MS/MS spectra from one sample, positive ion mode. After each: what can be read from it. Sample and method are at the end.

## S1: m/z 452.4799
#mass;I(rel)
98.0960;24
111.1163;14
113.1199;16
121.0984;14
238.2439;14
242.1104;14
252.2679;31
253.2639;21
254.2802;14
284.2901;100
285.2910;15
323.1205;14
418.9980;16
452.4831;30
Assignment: By mass alone: 111.1163 C8H15+, 98.0960 C6H12N+. Retention 11.6 min.

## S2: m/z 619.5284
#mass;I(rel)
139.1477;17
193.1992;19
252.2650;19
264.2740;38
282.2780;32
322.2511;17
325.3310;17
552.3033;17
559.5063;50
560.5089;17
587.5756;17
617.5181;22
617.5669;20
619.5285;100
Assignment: Mass differences fit C2H4O2 to 559.5063. By mass alone: 139.1477 C10H19+. Retention 11.6 min.

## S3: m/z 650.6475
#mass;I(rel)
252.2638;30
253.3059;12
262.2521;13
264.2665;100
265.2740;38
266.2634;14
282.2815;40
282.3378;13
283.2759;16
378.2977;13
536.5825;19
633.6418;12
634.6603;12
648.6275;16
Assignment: Unassigned. Retention 11.7 min.

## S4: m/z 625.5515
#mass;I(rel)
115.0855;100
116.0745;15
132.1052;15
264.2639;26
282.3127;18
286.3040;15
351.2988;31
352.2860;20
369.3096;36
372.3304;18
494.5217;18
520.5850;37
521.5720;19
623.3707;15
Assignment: By mass alone: 115.0855 C5H11N2O+. Retention 12.0 min.

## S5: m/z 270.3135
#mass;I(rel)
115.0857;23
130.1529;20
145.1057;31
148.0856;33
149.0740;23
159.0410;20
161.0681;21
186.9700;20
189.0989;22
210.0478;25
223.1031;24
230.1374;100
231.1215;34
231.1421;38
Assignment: Ion formula probably C18H40N+. Some main peaks are unassigned, so the spectrum may be mixed. Retention 12.4 min.

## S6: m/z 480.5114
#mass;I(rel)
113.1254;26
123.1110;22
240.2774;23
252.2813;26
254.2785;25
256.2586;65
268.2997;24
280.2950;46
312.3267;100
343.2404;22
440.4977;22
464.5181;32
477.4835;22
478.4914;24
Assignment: Ion formula probably C32H66NO+. Some main peaks are unassigned, so the spectrum may be mixed. Retention 13.0 min.

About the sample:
Sample origin: Homo sapiens
Instrument: maXis
Study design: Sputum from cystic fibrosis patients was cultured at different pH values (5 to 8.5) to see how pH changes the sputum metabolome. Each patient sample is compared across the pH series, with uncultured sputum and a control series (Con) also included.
Clinical group: cystic fibrosis
Material: cystic fibrosis sputum
Treatment: culture in medium at set pH
Dose: pH 7.5
Data set: WinCF pH Experiment Dec 2015
